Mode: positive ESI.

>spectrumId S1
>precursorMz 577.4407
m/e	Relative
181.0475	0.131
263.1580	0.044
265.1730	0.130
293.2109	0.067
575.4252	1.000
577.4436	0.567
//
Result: Best ion formula, uncertain: C33H62NaO6+. This ion alone may not settle the call. Retention 532 s.

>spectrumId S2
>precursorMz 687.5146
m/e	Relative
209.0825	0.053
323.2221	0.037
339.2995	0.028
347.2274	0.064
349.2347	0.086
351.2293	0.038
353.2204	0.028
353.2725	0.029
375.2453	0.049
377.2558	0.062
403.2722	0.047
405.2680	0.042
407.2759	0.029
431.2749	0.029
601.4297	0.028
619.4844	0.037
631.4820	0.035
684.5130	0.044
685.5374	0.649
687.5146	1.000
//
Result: Best ion formula, uncertain: C40H72NaO7+. This ion alone may not settle the call. Retention 559 s.

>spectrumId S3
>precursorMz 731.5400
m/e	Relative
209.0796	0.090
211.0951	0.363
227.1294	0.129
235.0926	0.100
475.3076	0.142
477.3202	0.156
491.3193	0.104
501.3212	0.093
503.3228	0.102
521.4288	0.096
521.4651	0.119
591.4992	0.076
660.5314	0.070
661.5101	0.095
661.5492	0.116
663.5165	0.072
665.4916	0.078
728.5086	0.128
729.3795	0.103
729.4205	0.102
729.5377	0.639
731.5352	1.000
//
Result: Ion C40H77NO8P+, likely [M+H]+ of C40H76NO8P; structure open. Class: Glycerophospholipids. What was isolated is the M+1 isotope of that ion. Retention 584 s.

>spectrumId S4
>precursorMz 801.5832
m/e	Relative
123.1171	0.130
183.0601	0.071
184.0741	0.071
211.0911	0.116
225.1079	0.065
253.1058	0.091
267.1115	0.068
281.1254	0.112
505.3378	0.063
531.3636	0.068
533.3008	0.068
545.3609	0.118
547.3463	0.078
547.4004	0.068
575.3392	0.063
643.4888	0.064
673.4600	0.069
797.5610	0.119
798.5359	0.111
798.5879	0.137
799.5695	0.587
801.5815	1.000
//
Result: Best ion formula, uncertain: C44H83NO9P+. What was isolated is the M+1 isotope of that ion. Retention 574 s.

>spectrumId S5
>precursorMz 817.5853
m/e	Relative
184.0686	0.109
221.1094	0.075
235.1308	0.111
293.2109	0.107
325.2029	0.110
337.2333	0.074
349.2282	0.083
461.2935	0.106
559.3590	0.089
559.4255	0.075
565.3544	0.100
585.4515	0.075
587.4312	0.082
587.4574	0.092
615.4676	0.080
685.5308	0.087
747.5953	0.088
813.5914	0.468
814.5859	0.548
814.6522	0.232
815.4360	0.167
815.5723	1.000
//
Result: Best ion formula, uncertain: C47H82N2O7P+. This ion alone may not settle the call. Retention 562 s.

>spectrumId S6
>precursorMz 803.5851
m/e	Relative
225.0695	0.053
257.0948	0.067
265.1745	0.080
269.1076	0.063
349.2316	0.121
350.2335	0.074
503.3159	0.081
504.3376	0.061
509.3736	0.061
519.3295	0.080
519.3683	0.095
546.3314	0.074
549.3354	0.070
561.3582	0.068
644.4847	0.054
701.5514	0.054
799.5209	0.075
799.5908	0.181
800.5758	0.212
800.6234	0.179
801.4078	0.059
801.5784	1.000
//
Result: Best ion formula, uncertain: C46H84KO8+. This ion alone may not settle the call. Retention 572 s.

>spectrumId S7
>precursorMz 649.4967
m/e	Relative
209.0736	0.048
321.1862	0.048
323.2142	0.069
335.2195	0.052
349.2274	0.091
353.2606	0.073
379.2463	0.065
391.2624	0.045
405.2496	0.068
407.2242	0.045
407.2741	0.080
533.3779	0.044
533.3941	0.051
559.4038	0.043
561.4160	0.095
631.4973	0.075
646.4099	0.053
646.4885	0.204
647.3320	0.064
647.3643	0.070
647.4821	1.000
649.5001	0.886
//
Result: Best ion formula, uncertain: C37H70NaO7+. This ion alone may not settle the call. Retention 542 s.

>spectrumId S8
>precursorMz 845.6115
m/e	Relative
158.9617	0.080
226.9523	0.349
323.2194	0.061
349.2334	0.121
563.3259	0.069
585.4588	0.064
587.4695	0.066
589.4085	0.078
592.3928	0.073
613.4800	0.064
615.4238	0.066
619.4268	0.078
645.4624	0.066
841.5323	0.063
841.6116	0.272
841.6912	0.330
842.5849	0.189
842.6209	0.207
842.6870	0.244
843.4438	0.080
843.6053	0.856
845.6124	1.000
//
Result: Best ion formula, uncertain: C48H86NaO10+. This ion alone may not settle the call. Some main peaks are unassigned, so the spectrum may be mixed. Retention 577 s.

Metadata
Source given for the study: animalia
MS platform: maXis
Preparation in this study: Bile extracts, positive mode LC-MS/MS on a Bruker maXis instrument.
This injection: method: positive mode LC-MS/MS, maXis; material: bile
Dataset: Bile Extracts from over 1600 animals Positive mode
